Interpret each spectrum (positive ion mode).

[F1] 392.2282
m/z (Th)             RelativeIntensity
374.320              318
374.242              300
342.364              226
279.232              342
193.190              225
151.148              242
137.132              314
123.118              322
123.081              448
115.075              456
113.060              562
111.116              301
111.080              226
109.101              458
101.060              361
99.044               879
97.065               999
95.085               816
Low-mass fragments fit 151.148 C11H19+, 137.132 C10H17+, 123.118 C9H15+, 123.081 C8H11O+, 113.060 C6H9O2+, 111.116 C8H15+, 109.101 C8H13+, 95.085 C7H11+. It comes off at 8.7 min.

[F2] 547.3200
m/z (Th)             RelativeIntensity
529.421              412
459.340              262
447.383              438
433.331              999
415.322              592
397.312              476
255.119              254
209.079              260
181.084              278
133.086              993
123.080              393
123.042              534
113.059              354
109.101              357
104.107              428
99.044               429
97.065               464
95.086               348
Low-mass fragments fit 109.101 C8H13+, 104.107 C5H14NO+, 95.086 C7H11+. Possible markers: 104.107 (choline). It comes off at 8.5 min.

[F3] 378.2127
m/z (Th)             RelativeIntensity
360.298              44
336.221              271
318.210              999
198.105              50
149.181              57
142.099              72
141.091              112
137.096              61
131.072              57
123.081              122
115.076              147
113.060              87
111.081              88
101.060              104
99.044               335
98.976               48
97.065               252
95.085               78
Tentative composition C17H32NO8+. This scan alone may not settle the call. It comes off at 8.3 min.

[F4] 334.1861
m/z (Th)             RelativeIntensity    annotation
316.192              256
302.891              169
241.276              281
215.128              974                  C11H19O4+
183.784              177
171.075              168
169.087              362                  C9H13O3+
157.085              246                  C8H13O3+
131.071              284                  C6H11O3+
123.080              254                  C8H11O+
115.075              563                  C6H11O2+
113.059              503                  C6H9O2+
111.080              181                  C7H11O+
109.065              450                  C7H9O+
101.060              627                  C5H9O2+
99.044               999                  C5H7O2+
97.065               886                  C6H9O+
95.086               280                  C7H11+
Ion C15H28NO7+, likely [M+NH4]+ of C15H24O7; structure open. This scan alone may not settle the call. Estimated probability 0.73. It comes off at 8.8 min.

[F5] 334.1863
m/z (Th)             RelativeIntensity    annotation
316.228              221
316.190              242
305.721              225
241.273              246
240.266              233
215.128              999                  C11H19O4+
169.086              622                  C9H13O3+
131.071              353                  C6H11O3+
115.076              374                  C6H11O2+
113.060              329                  C6H9O2+
111.044              252                  C6H7O2+
109.102              226                  C8H13+
109.064              352                  C7H9O+
101.060              264                  C5H9O2+
99.044               741                  C5H7O2+
97.065               853                  C6H9O+
95.085               259                  C7H11+
91.054               235                  C7H7+
Tentative composition C15H28NO7+. The call may need more than this one scan. Estimated probability 0.80. It comes off at 8.3 min.

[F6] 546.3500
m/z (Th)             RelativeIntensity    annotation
546.355              365                  precursor
487.280              999                  C23H45NaO7P+
341.306              273                  C21H41O3+
146.982              506                  C2H5NaO4P+
104.107              72                   C5H14NO+
Likely the lipid LPC 18:0 (C26H54NO7P, [M+Na]+). Estimated probability 0.74. It comes off at 8.9 min.

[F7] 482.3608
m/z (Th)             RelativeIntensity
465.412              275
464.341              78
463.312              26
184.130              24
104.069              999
The ion is C24H53NO6P+. This scan alone may not settle the call. It comes off at 8.3 min.

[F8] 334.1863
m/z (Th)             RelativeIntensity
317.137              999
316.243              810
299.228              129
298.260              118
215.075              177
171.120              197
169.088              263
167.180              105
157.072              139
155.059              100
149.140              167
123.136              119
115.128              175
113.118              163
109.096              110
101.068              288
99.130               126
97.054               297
Tentative composition C15H28NO7+. This scan alone may not settle the call. It comes off at 8.5 min.

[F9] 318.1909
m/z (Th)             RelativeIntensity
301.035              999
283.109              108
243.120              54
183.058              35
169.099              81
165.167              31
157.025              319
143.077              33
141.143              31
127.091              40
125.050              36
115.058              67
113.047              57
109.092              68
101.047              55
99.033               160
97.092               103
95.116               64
The ion is C15H28NO6+. This scan alone may not settle the call. Much of the strong signal is not assigned to this ion. It comes off at 8.6 min.

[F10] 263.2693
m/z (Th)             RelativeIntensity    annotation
245.232              643
217.231              38
205.167              36
203.134              33
189.208              29
167.186              24
165.116              34
163.176              42
161.209              31
151.141              38
149.113              41
146.172              31
135.118              37
132.138              999                  C7H18NO+
123.120              52
109.088              35
95.126               27
81.105               26
Tentative composition C14H35N2O2+. This scan alone may not settle the call. Estimated probability 0.73. It comes off at 8.6 min.

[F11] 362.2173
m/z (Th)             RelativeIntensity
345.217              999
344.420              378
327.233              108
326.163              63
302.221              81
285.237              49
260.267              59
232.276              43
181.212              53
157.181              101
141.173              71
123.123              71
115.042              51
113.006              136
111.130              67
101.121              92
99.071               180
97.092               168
The ion is C17H32NO7+. This scan alone may not settle the call. It comes off at 8.7 min.

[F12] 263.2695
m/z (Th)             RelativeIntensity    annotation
245.227              105
245.190              26
245.154              78
245.117              42
217.159              36
217.122              29
205.085              28
203.107              34
149.133              30
147.117              29
137.096              32
132.138              999                  C7H18NO+
123.117              47                   C9H15+
123.080              44
121.101              32
109.101              52                   C8H13+
104.992              119
95.085               48                   C7H11+
Tentative composition C14H35N2O2+. Estimated probability 0.74. It comes off at 8.9 min.

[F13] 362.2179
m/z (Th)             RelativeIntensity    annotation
303.218              293                  C16H31O5+
269.302              143
243.156              148
241.272              157
157.087              258                  C8H13O3+
137.096              181                  C9H13O+
132.139              377
131.070              148                  C6H11O3+
123.081              311                  C8H11O+
120.089              428
119.086              599                  C9H11+
115.076              418                  C6H11O2+
113.060              389                  C6H9O2+
111.080              224                  C7H11O+
101.060              375                  C5H9O2+
99.044               999                  C5H7O2+
97.065               627                  C6H9O+
95.085               204                  C7H11+
Tentative composition C17H32NO7+. Estimated probability 0.59. It comes off at 8.5 min.

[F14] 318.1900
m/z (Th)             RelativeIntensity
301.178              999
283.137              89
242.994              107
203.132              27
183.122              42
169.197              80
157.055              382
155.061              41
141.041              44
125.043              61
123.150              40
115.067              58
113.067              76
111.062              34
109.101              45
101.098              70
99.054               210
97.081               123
The ion is C15H28NO6+. This scan alone may not settle the call. Much of the strong signal is not assigned to this ion. It comes off at 8.4 min.

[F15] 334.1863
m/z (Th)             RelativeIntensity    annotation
316.182              209
215.128              965                  C11H19O4+
210.000              185
169.086              512                  C9H13O3+
157.086              229                  C8H13O3+
131.070              369                  C6H11O3+
123.080              385                  C8H11O+
115.075              571                  C6H11O2+
113.060              586                  C6H9O2+
111.081              297                  C7H11O+
109.065              340                  C7H9O+
101.060              714                  C5H9O2+
99.044               720                  C5H7O2+
97.065               999                  C6H9O+
96.068               209
Ion C15H28NO7+, likely [M+NH4]+ of C15H24O7; structure open. This scan alone may not settle the call. Estimated probability 0.72. It comes off at 8.5 min.

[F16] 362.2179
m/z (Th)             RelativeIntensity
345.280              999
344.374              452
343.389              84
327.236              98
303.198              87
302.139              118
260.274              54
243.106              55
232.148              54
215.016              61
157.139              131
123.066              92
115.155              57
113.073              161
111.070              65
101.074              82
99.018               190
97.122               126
The ion is C17H32NO7+. This scan alone may not settle the call. It comes off at 8.5 min.

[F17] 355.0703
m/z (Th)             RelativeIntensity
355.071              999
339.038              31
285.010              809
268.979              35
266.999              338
Reads as siloxane background ion. Estimated probability 0.95. It comes off at 8.7 min.

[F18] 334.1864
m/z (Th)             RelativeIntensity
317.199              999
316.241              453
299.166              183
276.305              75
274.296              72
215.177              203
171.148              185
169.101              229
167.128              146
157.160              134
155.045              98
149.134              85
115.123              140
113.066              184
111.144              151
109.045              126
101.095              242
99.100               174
The ion is C15H28NO7+. This scan alone may not settle the call. It comes off at 8.6 min.

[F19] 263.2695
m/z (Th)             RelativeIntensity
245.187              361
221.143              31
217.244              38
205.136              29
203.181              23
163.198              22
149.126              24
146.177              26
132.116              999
Tentative composition C14H35N2O2+. This scan alone may not settle the call. Much of the strong signal is not assigned to this ion. It comes off at 8.9 min.

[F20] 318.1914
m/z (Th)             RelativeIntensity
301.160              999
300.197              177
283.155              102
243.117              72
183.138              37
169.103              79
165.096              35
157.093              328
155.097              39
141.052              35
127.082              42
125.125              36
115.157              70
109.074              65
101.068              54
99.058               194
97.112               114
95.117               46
The ion is C15H28NO6+. This scan alone may not settle the call. It comes off at 8.2 min.

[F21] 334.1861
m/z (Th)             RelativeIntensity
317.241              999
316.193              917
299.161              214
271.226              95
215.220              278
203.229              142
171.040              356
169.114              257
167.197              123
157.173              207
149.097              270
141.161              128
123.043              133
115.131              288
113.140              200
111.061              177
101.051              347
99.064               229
Tentative composition C15H28NO7+. This scan alone may not settle the call. It comes off at 8.8 min.

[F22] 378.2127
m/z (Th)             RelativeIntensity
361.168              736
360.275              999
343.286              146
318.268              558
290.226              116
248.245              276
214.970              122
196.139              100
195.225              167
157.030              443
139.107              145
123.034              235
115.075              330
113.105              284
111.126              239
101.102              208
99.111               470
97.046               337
Tentative composition C17H32NO8+. This scan alone may not settle the call. It comes off at 8.3 min.

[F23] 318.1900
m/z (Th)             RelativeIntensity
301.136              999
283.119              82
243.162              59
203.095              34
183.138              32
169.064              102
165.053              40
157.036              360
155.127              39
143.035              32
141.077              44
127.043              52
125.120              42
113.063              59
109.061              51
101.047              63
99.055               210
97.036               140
The ion is C15H28NO6+. This scan alone may not settle the call. Much of the strong signal is not assigned to this ion. It comes off at 8.8 min.

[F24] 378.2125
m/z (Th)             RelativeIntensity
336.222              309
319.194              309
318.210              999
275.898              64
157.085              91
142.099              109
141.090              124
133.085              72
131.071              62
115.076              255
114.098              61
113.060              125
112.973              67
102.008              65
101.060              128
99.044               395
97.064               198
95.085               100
Low-mass fragments fit 131.071 C6H11O3+, 115.076 C6H11O2+, 113.060 C6H9O2+, 95.085 C7H11+. It comes off at 8.6 min.

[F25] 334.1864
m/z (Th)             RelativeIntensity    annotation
316.233              234
316.191              241
241.273              311
215.127              886                  C11H19O4+
169.086              472                  C9H13O3+
131.070              494                  C6H11O3+
127.075              208                  C7H11O2+
125.060              228                  C7H9O2+
123.080              214                  C8H11O+
115.075              741                  C6H11O2+
113.060              608                  C6H9O2+
111.080              288                  C7H11O+
109.100              212
109.065              399                  C7H9O+
101.060              829                  C5H9O2+
99.044               763                  C5H7O2+
97.065               999                  C6H9O+
95.086               274                  C7H11+
Ion C15H28NO7+, likely [M+NH4]+ of C15H24O7; structure open. This scan alone may not settle the call. Estimated probability 0.74. It comes off at 8.6 min.

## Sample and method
Organism or sample type: Homo sapiens
Acquired on: LTQ Velos ETD
Study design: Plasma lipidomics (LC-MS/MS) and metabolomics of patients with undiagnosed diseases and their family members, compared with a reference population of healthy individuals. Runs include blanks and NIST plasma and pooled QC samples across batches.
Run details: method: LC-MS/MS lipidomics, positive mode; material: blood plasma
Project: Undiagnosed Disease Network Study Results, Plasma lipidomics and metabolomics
